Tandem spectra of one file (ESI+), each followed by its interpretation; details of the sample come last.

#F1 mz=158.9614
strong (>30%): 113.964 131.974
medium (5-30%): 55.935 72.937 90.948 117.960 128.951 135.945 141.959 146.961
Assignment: Likely inorganic or metal-containing ion. Confidence 0.80. RT 7.8 min.

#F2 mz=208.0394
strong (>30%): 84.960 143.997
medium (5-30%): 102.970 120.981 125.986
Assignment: Reads as calcium adduct ion (CaC7H10N3O2+). Confidence 0.80. RT 7.8 min.

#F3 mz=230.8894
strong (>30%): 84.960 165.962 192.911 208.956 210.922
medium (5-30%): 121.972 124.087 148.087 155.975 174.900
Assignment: Likely inorganic or metal-containing ion. Confidence 0.80. RT 7.8 min.

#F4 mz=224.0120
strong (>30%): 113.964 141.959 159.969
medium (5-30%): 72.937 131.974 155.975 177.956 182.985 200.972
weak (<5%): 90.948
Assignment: Likely inorganic or metal-containing ion. Confidence 0.80. RT 7.8 min.

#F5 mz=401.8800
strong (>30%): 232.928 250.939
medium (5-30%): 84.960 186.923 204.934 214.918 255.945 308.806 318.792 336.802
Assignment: Likely inorganic or metal-containing ion. Confidence 0.80. RT 7.8 min.

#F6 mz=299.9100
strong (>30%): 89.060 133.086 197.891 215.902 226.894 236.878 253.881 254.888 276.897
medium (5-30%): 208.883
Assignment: Likely inorganic or metal-containing ion. Confidence 0.80. RT 7.8 min.

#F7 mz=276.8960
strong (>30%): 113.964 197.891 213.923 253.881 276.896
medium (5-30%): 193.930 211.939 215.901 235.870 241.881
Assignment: Likely inorganic or metal-containing ion. Confidence 0.80. RT 7.8 min.

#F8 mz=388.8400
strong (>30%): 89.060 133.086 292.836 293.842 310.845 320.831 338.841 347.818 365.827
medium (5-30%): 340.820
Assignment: Likely inorganic or metal-containing ion. Confidence 0.80. RT 7.8 min.

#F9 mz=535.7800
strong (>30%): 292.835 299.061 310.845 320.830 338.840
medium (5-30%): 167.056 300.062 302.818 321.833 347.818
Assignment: Likely inorganic or metal-containing ion. Confidence 0.80. RT 7.8 min.

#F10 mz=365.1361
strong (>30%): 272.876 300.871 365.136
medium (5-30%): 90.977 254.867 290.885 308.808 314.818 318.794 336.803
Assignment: Tentative composition C20H22NaO5+. Another ion of the same compound would help confirm this. Some main peaks are unassigned, so the spectrum may be mixed. RT 7.8 min.

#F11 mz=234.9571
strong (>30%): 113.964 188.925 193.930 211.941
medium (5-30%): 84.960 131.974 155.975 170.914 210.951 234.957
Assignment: Likely inorganic or metal-containing ion. Confidence 0.80. RT 7.8 min.

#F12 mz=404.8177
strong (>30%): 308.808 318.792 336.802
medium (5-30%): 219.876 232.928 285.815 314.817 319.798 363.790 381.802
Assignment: Likely inorganic or metal-containing ion. Confidence 0.80. RT 7.8 min.

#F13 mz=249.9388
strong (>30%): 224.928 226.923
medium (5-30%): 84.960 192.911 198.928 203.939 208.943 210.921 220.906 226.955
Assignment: Likely inorganic or metal-containing ion. Confidence 0.80. RT 7.9 min.

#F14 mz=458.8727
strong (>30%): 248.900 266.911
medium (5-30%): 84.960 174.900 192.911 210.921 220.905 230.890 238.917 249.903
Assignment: Likely inorganic or metal-containing ion. Confidence 0.80. RT 7.9 min.

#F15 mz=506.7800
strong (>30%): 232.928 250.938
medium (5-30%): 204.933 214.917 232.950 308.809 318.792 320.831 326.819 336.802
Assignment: Likely inorganic or metal-containing ion. Confidence 0.80. RT 7.9 min.

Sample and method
Sample origin: Homo sapiens
MS platform: Q Exactive
Extract: ethanol-water (9:1)
Time: day 3
Method: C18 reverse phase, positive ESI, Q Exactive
Material: feces
